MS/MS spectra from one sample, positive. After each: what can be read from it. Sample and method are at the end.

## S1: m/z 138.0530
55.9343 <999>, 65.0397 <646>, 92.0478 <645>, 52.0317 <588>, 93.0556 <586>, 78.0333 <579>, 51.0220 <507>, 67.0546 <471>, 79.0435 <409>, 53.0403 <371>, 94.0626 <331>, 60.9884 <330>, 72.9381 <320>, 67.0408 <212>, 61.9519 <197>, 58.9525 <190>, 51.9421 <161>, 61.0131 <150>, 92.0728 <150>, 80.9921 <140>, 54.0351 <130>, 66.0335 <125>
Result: Mass differences fit CO2 to 94.0626, CH2O2 to 92.0478, C2H4O2 to 78.0333. Small ions: 67.0546 C5H7+, 54.0351 C3H4N+. It comes off at 12 s.

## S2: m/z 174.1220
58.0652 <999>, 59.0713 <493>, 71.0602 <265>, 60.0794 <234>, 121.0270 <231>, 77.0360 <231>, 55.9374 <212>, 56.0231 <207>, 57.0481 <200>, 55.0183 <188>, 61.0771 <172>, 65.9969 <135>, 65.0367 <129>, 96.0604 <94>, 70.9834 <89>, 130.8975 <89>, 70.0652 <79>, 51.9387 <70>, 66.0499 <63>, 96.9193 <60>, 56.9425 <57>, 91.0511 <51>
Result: Ion formula probably C7H16N3O2+. A better scan would help confirm this. It comes off at 14 s.
Fragment ions: m/z 55.0183 C3H3O+; m/z 58.0652 C3H8N+; m/z 60.0794 C3H10N+; m/z 61.0771 C2H9N2+; m/z 65.9969 C3NO+; m/z 70.0652 C4H8N+; m/z 71.0602 C3H7N2+; m/z 91.0511 C2H7N2O2+ (C5H9N lost)

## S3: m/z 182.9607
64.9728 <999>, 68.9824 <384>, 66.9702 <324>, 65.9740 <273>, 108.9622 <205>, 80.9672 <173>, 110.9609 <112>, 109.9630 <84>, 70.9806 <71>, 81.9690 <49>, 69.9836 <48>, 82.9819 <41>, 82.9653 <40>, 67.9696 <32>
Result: Likely inorganic or metal-containing ion. It comes off at 14 s.

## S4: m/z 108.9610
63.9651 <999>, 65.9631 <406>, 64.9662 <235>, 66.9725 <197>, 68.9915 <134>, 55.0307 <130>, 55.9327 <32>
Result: Likely inorganic or metal-containing ion. A better scan would help confirm this. It comes off at 15 s.

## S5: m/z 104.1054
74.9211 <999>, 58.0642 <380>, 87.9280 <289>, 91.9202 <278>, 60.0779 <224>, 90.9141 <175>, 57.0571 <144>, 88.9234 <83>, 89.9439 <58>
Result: Mass differences fit C2H6O to 58.0642. Small ions: 58.0642 C3H8N+. It comes off at 17 s.

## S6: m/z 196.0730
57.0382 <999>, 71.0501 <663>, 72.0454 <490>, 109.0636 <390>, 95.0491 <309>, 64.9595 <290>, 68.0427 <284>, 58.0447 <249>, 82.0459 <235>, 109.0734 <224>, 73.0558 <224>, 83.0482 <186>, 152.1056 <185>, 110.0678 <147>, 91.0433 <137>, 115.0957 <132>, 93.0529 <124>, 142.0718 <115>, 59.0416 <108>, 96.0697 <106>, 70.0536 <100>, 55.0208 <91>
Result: Small ions: 72.0454 C3H6NO+, 71.0501 C4H7O+. It comes off at 18 s.

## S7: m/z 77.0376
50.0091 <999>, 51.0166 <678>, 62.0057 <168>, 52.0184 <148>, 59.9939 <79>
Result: Ion formula probably C6H5+. This ion alone may not settle the call. Some main peaks are unassigned, so the spectrum may be mixed. It comes off at 19 s.

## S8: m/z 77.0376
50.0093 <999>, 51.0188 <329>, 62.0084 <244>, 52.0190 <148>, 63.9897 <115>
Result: Ion formula probably C6H5+. This ion alone may not settle the call. Some main peaks are unassigned, so the spectrum may be mixed. It comes off at 19 s.

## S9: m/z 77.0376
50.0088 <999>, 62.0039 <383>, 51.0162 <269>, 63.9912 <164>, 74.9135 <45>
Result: Ion formula probably C6H5+. This ion alone may not settle the call. Some main peaks are unassigned, so the spectrum may be mixed. It comes off at 19 s.

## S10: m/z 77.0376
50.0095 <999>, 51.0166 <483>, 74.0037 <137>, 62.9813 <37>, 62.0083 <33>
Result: Ion formula probably C6H5+. This ion alone may not settle the call. Some main peaks are unassigned, so the spectrum may be mixed. It comes off at 20 s.

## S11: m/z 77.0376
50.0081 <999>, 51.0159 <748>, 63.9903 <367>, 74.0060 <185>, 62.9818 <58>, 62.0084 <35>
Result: Ion formula probably C6H5+. This ion alone may not settle the call. Some main peaks are unassigned, so the spectrum may be mixed. It comes off at 22 s.

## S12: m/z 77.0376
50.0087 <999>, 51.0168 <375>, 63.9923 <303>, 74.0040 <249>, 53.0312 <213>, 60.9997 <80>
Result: Ion formula probably C6H5+. This ion alone may not settle the call. Some main peaks are unassigned, so the spectrum may be mixed. It comes off at 24 s.

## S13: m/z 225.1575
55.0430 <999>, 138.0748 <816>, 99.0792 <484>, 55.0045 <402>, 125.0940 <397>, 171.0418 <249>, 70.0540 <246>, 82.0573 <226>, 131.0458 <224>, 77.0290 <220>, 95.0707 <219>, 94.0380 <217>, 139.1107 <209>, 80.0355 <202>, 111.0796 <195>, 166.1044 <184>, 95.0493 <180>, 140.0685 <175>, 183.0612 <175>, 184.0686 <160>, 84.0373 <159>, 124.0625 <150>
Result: Ion formula probably C12H21N2O2+. A better scan would help confirm this. Some main peaks are unassigned, so the spectrum may be mixed. It comes off at 29 s.

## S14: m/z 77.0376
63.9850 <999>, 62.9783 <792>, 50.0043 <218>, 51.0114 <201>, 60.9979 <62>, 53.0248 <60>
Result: Ion formula probably C6H5+. A better scan would help confirm this. Some main peaks are unassigned, so the spectrum may be mixed. It comes off at 30 s.

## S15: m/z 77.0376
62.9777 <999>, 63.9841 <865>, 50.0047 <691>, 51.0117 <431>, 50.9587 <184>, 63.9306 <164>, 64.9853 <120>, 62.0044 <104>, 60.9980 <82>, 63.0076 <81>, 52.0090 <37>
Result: Ion formula probably C6H5+. A better scan would help confirm this. Some main peaks are unassigned, so the spectrum may be mixed. It comes off at 30 s.

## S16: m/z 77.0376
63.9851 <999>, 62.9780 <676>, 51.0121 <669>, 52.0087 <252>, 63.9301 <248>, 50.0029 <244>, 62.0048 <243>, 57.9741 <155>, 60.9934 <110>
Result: Ion formula probably C6H5+. A better scan would help confirm this. Some main peaks are unassigned, so the spectrum may be mixed. It comes off at 31 s.

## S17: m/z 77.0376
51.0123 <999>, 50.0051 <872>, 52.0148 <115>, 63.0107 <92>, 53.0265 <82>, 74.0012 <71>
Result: Ion formula probably C6H5+. A better scan would help confirm this. Some main peaks are unassigned, so the spectrum may be mixed. It comes off at 32 s.

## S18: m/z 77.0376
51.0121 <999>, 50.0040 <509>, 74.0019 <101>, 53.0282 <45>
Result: Ion formula probably C6H5+. A better scan would help confirm this. Some main peaks are unassigned, so the spectrum may be mixed. It comes off at 33 s.

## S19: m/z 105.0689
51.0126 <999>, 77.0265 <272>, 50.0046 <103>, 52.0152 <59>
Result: Ion formula C8H9+; adduct and structure open. A better scan would help confirm this. Some main peaks are unassigned, so the spectrum may be mixed. It comes off at 33 s.

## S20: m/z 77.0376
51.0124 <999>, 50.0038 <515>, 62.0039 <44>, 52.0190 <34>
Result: Ion formula probably C6H5+. A better scan would help confirm this. Some main peaks are unassigned, so the spectrum may be mixed. It comes off at 34 s.

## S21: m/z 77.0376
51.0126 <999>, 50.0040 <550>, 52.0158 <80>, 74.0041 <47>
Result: Ion formula probably C6H5+. A better scan would help confirm this. Some main peaks are unassigned, so the spectrum may be mixed. It comes off at 35 s.

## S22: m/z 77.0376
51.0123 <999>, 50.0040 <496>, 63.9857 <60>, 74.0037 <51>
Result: Ion formula probably C6H5+. A better scan would help confirm this. Some main peaks are unassigned, so the spectrum may be mixed. It comes off at 38 s.

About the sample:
Source given for the study: Marine sponges, algae and tunicates
Study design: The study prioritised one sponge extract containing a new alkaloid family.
Sample: extract: n-BuOH partition of EtOH extract; material: marine sponge n-BuOH extract; method: UPLC-QTOF MS/MS, Agilent 6545
Dataset: Marine Specimens Lab
MassIVE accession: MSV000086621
